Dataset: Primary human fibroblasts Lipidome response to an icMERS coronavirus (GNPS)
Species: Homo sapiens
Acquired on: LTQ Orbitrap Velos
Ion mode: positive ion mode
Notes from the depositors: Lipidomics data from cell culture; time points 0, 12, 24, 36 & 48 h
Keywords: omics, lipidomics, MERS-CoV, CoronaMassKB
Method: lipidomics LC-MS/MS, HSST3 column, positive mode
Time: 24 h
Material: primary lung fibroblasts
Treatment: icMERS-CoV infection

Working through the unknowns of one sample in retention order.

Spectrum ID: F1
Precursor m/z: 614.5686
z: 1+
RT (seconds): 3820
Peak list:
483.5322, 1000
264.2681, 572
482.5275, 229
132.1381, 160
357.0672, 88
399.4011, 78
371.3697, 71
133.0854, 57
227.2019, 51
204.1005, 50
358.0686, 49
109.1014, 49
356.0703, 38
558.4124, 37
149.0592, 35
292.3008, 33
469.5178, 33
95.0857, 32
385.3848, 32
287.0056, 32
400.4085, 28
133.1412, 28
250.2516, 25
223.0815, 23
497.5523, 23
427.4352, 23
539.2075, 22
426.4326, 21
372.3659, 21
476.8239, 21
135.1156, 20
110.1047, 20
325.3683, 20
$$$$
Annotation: Best ion formula, uncertain: C37H76NO5+. This scan alone may not settle the call.

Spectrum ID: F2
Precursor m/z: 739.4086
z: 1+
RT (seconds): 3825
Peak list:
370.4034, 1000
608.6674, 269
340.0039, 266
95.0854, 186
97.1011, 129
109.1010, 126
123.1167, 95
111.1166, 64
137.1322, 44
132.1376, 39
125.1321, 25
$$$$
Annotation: Low-mass fragments fit 111.1166 C8H15+, 97.1011 C7H13+.

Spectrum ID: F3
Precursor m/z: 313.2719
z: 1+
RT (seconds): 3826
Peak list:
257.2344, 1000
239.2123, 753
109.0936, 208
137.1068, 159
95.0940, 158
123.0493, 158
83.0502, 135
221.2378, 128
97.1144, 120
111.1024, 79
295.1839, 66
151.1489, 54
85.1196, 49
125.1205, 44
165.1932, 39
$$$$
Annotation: Ion formula C19H37O3+; adduct and structure open. This scan alone may not settle the call.

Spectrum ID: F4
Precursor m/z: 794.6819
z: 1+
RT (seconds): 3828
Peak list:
264.2682, 1000 <C18H34N+>
252.2682, 124 <C17H34N+>
282.2787, 120 <C18H36NO+>
616.6378, 57 <C42H82NO+>
184.0730, 54
632.6325, 36
292.2995, 30
614.6226, 29
368.3882, 28
$$$$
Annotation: Ion C48H92NO7+, likely [M+H-H2O]+ of C48H93NO8; structure open. Class: Sphingolipids. This scan alone may not settle the call.

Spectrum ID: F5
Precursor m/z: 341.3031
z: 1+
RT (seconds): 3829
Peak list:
341.3046, 1000 <C21H41O3+ (precursor)>
95.0855, 167 <C7H11+>
285.2785, 124 <C18H37O2+ (C3H4O lost)>
109.1012, 113 <C8H13+>
97.1012, 80 <C7H13+>
324.9865, 72
123.1168, 60 <C9H15+>
111.1167, 42 <C8H15+>
267.2683, 28 <C18H35O+ (C3H6O2 lost)>
137.1323, 24 <C10H17+>
103.0753, 20 <C5H11O2+>
117.0910, 14 <C6H13O2+>
151.1481, 10 <C11H19+>
249.2577, 10 <C18H33+ (C3H8O3 lost)>
125.1324, 9 <C9H17+>
121.1007, 8 <C9H13+>
187.1690, 7 <C11H23O2+>
135.1165, 7 <C10H15+>
201.1838, 6
149.1319, 6
165.1640, 5
125.0960, 5
$$$$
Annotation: Probably MG 18:0, C21H42O4, as [M+H-H2O]+.

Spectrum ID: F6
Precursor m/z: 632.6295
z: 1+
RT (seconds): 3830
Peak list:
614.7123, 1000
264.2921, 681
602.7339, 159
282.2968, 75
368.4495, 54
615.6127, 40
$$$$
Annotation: Reads as inorganic or metal-containing ion.

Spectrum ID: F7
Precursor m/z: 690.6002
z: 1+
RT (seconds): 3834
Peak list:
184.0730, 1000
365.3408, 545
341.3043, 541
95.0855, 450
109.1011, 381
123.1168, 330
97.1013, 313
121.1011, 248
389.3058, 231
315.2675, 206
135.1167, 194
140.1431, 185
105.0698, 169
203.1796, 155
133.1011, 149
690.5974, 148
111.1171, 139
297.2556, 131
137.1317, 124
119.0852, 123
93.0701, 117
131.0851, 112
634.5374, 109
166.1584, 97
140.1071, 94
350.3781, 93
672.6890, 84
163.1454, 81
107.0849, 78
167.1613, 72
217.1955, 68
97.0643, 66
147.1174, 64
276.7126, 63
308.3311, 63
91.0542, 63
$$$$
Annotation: Precursor loses C4H8 to 634.5374. Low-mass fragments fit 147.1174 C11H15+, 140.1431 C9H18N+, 111.1171 C8H15+, 97.1013 C7H13+, 93.0701 C7H9+.

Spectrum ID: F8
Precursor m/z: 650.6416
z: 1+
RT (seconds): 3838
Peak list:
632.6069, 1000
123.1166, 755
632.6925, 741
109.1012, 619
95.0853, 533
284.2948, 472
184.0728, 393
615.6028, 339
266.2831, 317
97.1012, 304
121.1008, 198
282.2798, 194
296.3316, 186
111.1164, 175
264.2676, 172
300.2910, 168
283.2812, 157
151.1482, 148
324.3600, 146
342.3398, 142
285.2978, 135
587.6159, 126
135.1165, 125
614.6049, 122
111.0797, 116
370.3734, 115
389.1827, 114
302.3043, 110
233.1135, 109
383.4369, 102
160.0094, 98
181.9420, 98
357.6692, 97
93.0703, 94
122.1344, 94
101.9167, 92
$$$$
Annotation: Precursor loses H2O + NH3 to 615.6028. Low-mass fragments fit 151.1482 C11H19+, 111.1164 C8H15+, 97.1012 C7H13+, 93.0703 C7H9+.

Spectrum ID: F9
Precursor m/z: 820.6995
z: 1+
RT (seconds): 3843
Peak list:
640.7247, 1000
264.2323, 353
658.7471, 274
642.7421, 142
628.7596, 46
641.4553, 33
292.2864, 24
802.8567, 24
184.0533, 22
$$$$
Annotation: Ion formula C50H94NO7+; adduct and structure open. This scan alone may not settle the call. Much of the strong signal is not assigned to this ion.

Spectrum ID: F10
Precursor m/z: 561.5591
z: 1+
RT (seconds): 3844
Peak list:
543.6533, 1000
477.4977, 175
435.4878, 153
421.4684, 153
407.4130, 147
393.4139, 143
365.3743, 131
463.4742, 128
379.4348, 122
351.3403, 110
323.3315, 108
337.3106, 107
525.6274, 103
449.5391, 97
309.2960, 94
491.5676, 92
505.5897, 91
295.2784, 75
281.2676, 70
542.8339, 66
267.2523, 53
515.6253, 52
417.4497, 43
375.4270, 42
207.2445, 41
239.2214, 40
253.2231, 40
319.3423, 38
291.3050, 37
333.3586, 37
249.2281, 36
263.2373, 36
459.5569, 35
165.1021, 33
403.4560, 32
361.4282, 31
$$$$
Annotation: Best ion formula, uncertain: C38H73O2+. This scan alone may not settle the call. Much of the strong signal is not assigned to this ion.

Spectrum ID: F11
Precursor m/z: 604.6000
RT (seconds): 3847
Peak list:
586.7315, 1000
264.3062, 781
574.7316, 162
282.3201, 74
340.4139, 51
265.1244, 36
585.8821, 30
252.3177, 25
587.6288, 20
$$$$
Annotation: Ion formula C40H78NO2+; adduct and structure open. This scan alone may not settle the call. Much of the strong signal is not assigned to this ion.

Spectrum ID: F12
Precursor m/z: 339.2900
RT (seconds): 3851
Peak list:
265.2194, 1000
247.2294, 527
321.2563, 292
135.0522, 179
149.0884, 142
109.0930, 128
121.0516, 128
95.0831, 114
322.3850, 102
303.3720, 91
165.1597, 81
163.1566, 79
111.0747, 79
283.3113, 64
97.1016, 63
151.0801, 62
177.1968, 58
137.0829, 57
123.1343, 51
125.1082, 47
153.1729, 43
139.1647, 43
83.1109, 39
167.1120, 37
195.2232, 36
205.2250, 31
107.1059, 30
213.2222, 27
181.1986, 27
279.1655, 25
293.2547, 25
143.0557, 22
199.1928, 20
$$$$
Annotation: Ion formula C21H39O3+; adduct and structure open. This scan alone may not settle the call. Much of the strong signal is not assigned to this ion.

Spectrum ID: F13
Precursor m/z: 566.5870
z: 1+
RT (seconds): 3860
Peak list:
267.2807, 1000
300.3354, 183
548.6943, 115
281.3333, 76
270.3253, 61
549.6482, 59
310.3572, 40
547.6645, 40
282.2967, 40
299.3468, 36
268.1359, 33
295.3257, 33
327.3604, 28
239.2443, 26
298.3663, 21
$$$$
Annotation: Ion formula C37H76NO2+; adduct and structure open. This scan alone may not settle the call. Much of the strong signal is not assigned to this ion.

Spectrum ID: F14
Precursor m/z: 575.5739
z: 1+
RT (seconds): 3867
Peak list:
109.1011, 1000 <C8H13+>
123.1167, 782 <C9H15+>
252.2681, 765
95.0855, 760 <C7H11+>
113.0596, 699 <C6H9O2+>
137.1322, 513 <C10H17+>
151.1478, 378 <C11H19+>
253.2713, 344
97.1011, 312 <C7H13+>
137.0958, 269 <C9H13O+>
123.0803, 250 <C8H11O+>
111.1167, 223 <C8H15+>
121.1010, 195 <C9H13+>
155.1064, 184 <C9H15O2+>
127.0751, 169 <C7H11O2+>
165.1636, 164 <C12H21+>
224.2365, 158
109.0647, 150 <C7H9O+>
179.1426, 141 <C12H19O+>
151.1113, 140 <C10H15O+>
165.1270, 133 <C11H17O+>
518.4484, 131
135.1166, 127 <C10H15+>
107.0855, 116 <C8H11+>
111.0803, 113 <C7H11O+>
141.0908, 110 <C8H13O2+>
517.4460, 95
95.0493, 89 <C6H7O+>
125.0959, 89 <C8H13O+>
125.1322, 84 <C9H17+>
179.1790, 84 <C13H23+>
193.1582, 80 <C13H21O+>
149.1321, 79 <C11H17+>
161.1321, 76 <C12H17+>
340.3567, 75
169.1221, 75 <C10H17O2+>
$$$$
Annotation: Best ion formula, uncertain: C39H75O2+.

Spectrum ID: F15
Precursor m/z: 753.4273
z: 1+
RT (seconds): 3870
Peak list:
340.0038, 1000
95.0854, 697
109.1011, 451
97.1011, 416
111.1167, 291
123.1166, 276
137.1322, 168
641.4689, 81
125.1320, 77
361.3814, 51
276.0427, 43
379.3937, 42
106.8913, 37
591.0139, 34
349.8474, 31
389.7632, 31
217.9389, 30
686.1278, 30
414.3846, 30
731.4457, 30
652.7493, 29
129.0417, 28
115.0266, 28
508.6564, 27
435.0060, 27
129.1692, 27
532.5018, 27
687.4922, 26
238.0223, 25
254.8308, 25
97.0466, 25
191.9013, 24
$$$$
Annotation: Low-mass fragments fit 125.1320 C9H17+, 111.1167 C8H15+, 97.1011 C7H13+.
